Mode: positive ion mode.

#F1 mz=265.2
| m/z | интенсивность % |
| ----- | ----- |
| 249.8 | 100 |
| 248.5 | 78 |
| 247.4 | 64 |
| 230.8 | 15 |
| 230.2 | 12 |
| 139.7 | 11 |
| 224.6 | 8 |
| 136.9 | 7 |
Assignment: Ion formula probably C14H21N2O3+. This spectrum alone may not be enough to confirm it. tR 9.9 min. CE 35.

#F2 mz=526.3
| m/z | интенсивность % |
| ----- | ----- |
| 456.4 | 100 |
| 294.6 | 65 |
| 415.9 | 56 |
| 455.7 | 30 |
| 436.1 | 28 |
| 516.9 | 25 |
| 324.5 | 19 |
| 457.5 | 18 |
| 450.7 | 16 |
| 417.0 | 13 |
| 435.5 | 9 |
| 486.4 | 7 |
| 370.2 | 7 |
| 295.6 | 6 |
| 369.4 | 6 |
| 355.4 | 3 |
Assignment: Likely multiply charged ion. This ion alone may not settle the call. Confidence 0.90. tR 25.7 min. CE 35.

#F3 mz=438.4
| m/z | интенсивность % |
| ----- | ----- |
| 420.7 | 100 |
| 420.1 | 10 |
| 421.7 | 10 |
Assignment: Ion formula probably C23H52NO6+. This spectrum alone may not be enough to confirm it. tR 58.0 min. CE 35.

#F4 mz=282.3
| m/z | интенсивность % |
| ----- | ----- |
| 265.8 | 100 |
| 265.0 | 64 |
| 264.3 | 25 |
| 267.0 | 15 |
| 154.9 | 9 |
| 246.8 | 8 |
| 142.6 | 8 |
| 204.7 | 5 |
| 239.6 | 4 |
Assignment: Ion formula probably C18H36NO+. This spectrum alone may not be enough to confirm it. tR 61.4 min. CE 35.

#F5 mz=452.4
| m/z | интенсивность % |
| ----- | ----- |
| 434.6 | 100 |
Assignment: Ion formula probably C24H54NO6+. This spectrum alone may not be enough to confirm it. tR 62.9 min. CE 35.

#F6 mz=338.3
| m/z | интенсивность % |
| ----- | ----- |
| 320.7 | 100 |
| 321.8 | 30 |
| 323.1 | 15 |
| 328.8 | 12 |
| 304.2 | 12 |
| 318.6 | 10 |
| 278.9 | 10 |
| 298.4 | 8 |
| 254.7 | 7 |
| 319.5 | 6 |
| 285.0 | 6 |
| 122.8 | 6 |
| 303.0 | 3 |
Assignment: Ion formula probably C22H44NO+. This spectrum alone may not be enough to confirm it. tR 74.5 min. CE 35.

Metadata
Organism listed for the study: Solanum lycopersicum
Instrument: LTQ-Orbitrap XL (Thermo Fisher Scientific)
This injection: ecotype: Micro-Tom; cultivar: Micro-Tom; tissue: fruit; organism: Solanum lycopersicum; dev stage: stage 3 fruit
Dataset: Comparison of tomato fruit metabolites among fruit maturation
